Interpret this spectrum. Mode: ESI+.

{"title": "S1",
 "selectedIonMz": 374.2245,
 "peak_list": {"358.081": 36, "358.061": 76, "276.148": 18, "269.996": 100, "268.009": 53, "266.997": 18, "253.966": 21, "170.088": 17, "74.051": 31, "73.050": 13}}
Ion formula probably C21H30N3O3+. What was isolated is the M+2 isotope of that ion. Retention time: 1151 s.

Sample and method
Source given for the study: vinegar
Mass spectrometer: Agilent 5977B,  TripleTOF5600
Material: commercial vinegar
Project: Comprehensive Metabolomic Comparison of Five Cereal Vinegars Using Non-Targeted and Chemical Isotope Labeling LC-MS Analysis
